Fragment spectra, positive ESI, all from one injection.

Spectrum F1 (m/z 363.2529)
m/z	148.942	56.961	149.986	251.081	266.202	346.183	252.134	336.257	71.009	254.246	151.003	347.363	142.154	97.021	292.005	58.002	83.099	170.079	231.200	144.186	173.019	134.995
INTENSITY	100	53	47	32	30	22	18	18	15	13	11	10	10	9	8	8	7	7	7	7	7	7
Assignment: Tentative composition C22H35O4+. Much of the strong signal is not assigned to this ion. RT = 27.3 min

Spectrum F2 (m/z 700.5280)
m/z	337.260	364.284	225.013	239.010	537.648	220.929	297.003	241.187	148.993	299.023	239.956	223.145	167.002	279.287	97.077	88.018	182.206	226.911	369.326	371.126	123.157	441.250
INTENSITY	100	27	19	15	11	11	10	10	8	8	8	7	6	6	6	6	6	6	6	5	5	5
ann	C20H35NO3+•	C22H38NO3+	-	C10H8O5P+	-	-	-	-	-	-	-	C10H24O3P+	-	-	-	-	-	-	-	-	-	-
Assignment: A weak lead: PE 34:1, C39H76NO8P, [M+H-H2O]+. RT = 27.3 min

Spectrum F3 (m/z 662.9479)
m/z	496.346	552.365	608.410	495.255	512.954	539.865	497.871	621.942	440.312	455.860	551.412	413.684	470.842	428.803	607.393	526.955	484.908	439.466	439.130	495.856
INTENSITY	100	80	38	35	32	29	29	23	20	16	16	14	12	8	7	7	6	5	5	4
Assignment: Likely inorganic or metal-containing ion. This scan alone may not settle the call. RT = 27.3 min

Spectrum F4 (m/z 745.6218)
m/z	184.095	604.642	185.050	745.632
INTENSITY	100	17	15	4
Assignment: Ion formula C42H86N2O6P+; adduct and structure open. This scan alone may not settle the call. RT = 27.3 min

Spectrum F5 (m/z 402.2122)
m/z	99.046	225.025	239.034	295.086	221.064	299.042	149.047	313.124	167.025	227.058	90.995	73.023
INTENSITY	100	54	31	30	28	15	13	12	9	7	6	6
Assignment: Likely siloxane background ion. This scan alone may not settle the call. RT = 27.3 min

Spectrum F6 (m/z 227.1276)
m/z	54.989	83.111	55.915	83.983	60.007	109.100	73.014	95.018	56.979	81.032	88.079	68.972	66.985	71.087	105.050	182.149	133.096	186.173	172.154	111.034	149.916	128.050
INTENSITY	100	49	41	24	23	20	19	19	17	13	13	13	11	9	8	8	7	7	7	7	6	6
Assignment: Ion formula C12H19O4+; adduct and structure open. This scan alone may not settle the call. Much of the strong signal is not assigned to this ion. RT = 27.3 min

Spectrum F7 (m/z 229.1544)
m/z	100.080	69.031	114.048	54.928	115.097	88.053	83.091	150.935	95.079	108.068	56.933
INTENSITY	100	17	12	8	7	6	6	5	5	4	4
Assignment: Tentative composition C11H21N2O3+. This scan alone may not settle the call. Much of the strong signal is not assigned to this ion. RT = 27.3 min

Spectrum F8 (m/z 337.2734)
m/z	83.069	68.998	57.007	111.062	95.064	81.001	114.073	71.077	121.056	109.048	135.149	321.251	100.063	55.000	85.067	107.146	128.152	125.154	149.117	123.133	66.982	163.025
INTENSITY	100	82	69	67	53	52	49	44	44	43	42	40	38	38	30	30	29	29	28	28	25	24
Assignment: No confident formula. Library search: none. RT = 27.3 min

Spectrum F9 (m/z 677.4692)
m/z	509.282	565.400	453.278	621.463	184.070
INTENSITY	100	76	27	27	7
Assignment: Tentative composition C43H66O4P+. This scan alone may not settle the call. RT = 27.3 min

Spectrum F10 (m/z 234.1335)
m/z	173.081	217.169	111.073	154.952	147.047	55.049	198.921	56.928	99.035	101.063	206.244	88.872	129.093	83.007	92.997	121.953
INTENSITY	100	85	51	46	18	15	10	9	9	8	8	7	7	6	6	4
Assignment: Tentative composition C10H20NO5+. Much of the strong signal is not assigned to this ion. RT = 27.3 min

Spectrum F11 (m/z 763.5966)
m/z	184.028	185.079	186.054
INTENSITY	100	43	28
ann	C8H9O3P+•	-	C11H8NO2+
Assignment: A weak lead: PC 33:1, C41H80NO8P, [M+NH4]+. RT = 27.3 min

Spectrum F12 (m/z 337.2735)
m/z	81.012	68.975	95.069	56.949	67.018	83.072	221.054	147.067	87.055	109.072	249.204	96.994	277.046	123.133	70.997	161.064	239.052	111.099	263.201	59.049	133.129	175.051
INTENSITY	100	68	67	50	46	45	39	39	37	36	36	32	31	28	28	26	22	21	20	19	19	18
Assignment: No confident formula. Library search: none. RT = 27.3 min

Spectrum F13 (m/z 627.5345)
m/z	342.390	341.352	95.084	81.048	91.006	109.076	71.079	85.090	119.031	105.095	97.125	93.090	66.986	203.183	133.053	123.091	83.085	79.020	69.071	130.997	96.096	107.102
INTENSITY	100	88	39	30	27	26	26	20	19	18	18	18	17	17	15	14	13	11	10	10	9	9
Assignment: Tentative composition C41H71O4+. Much of the strong signal is not assigned to this ion. RT = 27.3 min

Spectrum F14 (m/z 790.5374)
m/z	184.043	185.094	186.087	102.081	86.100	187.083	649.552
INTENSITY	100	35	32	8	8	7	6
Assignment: Tentative composition C43H78NNaO8P+. This ion alone may not settle the call. RT = 27.3 min

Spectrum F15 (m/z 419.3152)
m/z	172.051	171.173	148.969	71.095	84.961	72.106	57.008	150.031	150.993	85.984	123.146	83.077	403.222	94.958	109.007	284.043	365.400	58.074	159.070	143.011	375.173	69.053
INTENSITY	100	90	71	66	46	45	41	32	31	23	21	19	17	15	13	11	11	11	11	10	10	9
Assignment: Tentative composition C26H43O4+. Much of the strong signal is not assigned to this ion. RT = 27.3 min

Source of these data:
Sample origin: Homo sapiens
MS platform: Orbitrap Eclipse
Sample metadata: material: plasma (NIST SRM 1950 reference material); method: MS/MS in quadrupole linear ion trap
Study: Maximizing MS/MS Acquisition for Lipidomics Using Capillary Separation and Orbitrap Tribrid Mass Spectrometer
